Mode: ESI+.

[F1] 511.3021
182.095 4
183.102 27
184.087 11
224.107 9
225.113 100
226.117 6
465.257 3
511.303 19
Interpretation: Best ion formula, uncertain: C29H44NaO6+. A better scan would help confirm this. Retention 5.0 min.
Peak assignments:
- m/z 511.303 precursor
- m/z 225.113 C12H17O4+
- m/z 183.102 C10H15O3+

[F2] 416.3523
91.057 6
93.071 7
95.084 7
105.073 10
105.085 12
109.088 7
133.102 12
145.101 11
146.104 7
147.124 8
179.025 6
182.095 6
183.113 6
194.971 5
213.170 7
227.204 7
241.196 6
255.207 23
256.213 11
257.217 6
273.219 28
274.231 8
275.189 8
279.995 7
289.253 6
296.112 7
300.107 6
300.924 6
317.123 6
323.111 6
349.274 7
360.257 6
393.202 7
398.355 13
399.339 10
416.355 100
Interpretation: Best ion formula, uncertain: C27H46NO2+. Retention 5.6 min.

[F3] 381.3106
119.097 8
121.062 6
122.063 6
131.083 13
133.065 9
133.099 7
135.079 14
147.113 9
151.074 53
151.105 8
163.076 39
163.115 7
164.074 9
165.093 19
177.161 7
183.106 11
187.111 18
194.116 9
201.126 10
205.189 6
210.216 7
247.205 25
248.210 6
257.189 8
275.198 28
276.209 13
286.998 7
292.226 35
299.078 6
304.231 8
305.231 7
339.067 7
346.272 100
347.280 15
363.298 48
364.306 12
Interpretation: Ion formula C22H41N2O3+; adduct and structure open. A better scan would help confirm this. Retention 5.1 min.

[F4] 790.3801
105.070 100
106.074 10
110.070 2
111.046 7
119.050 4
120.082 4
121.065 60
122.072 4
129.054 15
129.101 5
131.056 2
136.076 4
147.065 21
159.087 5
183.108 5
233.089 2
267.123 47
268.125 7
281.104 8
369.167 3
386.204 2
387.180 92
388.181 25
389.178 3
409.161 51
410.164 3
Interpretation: Best ion formula, uncertain: C44H56NO12+. This ion alone may not settle the call. Retention 5.3 min.
Peak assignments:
- m/z 409.161 C31H21O+
- m/z 387.180 C22H27O6+
- m/z 267.123 C14H19O5+
- m/z 147.065 C6H11O4+
- m/z 136.076 C8H10NO+
- m/z 129.054 C6H9O3+
- m/z 121.065 C8H9O+
- m/z 120.082 C8H10N+
- m/z 105.070 C8H9+

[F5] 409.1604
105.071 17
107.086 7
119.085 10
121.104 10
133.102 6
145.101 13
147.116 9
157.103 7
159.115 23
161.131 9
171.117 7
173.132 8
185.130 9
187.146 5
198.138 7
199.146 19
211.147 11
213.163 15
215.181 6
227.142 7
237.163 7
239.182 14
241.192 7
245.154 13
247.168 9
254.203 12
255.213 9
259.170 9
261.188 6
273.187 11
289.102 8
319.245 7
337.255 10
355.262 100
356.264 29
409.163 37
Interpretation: Best ion formula, uncertain: C22H26NaO6+. A better scan would help confirm this. Retention 5.2 min.

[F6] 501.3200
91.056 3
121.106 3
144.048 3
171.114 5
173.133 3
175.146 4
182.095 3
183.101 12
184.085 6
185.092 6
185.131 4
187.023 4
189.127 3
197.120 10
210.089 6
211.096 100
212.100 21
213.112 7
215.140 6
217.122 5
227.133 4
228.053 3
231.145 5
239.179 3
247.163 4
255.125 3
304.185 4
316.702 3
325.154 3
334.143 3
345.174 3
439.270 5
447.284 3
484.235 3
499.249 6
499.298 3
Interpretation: Best ion formula, uncertain: C30H45O6+. Retention 4.6 min.
Peak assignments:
- m/z 217.122 C14H17O2+
- m/z 213.112 C11H17O4+
- m/z 211.096 C11H15O4+
- m/z 183.101 C10H15O3+

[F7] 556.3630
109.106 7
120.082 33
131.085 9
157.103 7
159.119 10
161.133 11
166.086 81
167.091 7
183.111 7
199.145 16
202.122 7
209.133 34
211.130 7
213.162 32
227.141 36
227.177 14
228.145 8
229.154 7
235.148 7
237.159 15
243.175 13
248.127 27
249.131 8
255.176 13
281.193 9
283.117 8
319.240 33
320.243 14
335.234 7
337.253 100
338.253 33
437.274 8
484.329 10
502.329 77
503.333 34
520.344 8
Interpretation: [M+H]+ of C33H49NO6, probably Phe-CA, CC(CCC(=O)NC(Cc1ccccc1)C(=O)O)C1CCC2C3C(O)CC4CC(O)CCC4(C)C3CC(O)C12C. Class: Steroids and steroid derivatives. Retention 5.6 min.
Peak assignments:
- m/z 520.344 C33H46NO4+
- m/z 337.253 C24H33O+
- m/z 283.117 C14H19O6+
- m/z 243.175 C17H23O+
- m/z 235.148 C18H19+
- m/z 209.133 C16H17+
- m/z 202.122 C13H16NO+
- m/z 166.086 C9H12NO2+ (piece *NC(Cc1ccccc1)C(=O)O)
- m/z 161.133 C12H17+
- m/z 131.085 C10H11+
- m/z 120.082 C8H10N+ phenylalanine immonium
Structure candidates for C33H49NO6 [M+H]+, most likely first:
- Phe-CA, CC(CCC(=O)NC(Cc1ccccc1)C(=O)O)C1CCC2C3C(O)CC4CC(O)CCC4(C)C3CC(O)C12C (0.78)
- none of these (0.22)

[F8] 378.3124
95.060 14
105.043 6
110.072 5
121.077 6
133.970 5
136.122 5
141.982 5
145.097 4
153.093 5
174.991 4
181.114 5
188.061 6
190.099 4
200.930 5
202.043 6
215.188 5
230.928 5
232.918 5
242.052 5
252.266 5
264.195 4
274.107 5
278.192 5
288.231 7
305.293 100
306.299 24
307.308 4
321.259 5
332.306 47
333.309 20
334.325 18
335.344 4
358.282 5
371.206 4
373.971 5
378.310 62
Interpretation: Losses from the precursor: CO2 to 334.325, CH2O2 to 332.306. Fragments with one fitting formula: 95.060 C5H7N2+. Retention 5.5 min.

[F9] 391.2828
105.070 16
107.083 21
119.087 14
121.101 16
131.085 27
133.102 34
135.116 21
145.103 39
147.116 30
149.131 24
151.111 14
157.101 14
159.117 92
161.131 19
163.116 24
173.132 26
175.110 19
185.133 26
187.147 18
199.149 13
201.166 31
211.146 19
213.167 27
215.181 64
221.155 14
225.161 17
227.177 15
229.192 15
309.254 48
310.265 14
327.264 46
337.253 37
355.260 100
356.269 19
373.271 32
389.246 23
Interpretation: Ion formula C24H39O4+; adduct and structure open. Retention 5.5 min.

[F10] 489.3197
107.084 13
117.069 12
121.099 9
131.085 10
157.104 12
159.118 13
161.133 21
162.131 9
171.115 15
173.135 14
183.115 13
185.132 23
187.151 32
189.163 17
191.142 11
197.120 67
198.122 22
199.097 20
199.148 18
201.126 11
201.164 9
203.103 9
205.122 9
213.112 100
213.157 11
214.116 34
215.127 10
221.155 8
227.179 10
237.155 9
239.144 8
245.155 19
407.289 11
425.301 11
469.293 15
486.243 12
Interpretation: Best ion formula, uncertain: C29H45O6+. Retention 5.0 min.

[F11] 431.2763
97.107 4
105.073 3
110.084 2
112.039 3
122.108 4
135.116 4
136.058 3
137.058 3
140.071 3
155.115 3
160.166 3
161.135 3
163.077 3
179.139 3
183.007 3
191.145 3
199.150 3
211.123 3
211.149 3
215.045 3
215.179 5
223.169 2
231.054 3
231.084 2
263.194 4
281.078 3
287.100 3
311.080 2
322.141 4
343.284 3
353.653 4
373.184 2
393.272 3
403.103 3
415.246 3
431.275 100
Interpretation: Ion formula C24H40NaO5+; adduct and structure open. A better scan would help confirm this. Retention 5.0 min.

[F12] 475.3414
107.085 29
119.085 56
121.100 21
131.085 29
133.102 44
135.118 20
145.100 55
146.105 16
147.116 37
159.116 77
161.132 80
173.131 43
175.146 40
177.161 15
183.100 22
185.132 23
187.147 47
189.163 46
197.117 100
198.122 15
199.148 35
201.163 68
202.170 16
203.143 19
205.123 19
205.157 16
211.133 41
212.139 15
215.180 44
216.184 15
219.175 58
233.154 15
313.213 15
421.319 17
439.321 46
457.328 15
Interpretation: Ion C29H47O5+, likely [M+H]+ of C29H46O5; structure open. Retention 5.1 min.
Peak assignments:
- m/z 439.321 C29H43O3+
- m/z 233.154 C15H21O2+
- m/z 219.175 C15H23O+
- m/z 215.180 C16H23+
- m/z 211.133 C12H19O3+
- m/z 205.123 C13H17O2+
- m/z 203.143 C14H19O+
- m/z 201.163 C15H21+
- m/z 199.148 C15H19+
- m/z 197.117 C11H17O3+
- m/z 189.163 C14H21+
- m/z 187.147 C14H19+
- m/z 185.132 C14H17+
- m/z 161.132 C12H17+
- m/z 147.116 C11H15+
- m/z 145.100 C11H13+
- m/z 133.102 C10H13+
- m/z 131.085 C10H11+
- m/z 119.085 C9H11+
- m/z 107.085 C8H11+

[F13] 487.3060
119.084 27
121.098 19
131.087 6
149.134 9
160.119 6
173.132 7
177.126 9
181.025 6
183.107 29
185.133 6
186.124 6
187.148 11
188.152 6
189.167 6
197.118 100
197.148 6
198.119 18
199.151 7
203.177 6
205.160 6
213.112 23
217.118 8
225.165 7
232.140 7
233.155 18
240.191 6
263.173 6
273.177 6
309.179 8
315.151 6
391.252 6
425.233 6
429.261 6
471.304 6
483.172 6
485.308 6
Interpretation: Best ion formula, uncertain: C29H43O6+. A better scan would help confirm this. Retention 5.1 min.
Peak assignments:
- m/z 425.233 C26H33O5+
- m/z 225.165 C17H21+
- m/z 213.112 C11H17O4+
- m/z 205.160 C14H21O+
- m/z 197.118 C11H17O3+
- m/z 187.148 C14H19+
- m/z 185.133 C14H17+
- m/z 173.132 C13H17+

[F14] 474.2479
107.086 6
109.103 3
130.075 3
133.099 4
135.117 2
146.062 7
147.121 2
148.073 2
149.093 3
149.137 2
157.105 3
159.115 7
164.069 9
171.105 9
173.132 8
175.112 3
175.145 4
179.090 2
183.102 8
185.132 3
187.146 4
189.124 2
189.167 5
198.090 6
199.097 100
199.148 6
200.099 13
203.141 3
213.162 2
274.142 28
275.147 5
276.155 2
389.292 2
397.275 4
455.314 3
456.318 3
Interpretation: Fragments with one fitting formula: 173.132 C13H17+, 107.086 C8H11+. Retention 5.1 min.

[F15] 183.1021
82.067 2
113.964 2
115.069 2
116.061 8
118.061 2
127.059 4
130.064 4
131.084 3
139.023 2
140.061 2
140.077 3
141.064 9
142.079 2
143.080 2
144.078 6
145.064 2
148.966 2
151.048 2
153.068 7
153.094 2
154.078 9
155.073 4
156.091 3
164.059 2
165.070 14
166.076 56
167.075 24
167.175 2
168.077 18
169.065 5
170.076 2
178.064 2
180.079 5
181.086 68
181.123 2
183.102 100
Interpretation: Best ion formula, uncertain: C10H15O3+. May be an in-source fragment. Retention 5.3 min.

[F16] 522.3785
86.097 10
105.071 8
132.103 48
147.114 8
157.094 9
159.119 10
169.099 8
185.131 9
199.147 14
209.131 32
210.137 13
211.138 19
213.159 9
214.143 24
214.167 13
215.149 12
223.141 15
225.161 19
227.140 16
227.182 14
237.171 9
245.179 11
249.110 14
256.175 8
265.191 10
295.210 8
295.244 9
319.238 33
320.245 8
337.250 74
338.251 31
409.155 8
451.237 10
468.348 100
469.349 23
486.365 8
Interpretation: Ion formula C30H52NO6+; adduct and structure open. A better scan would help confirm this. Retention 5.5 min.

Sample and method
Organism: Mus musculus
MS platform: impact
Run details: method: C18 RP-UHPLC, Bruker Maxis Impact, positive ESI; health: healthy; material: caecum tissue; extract: methanol-water (1:1)
Study: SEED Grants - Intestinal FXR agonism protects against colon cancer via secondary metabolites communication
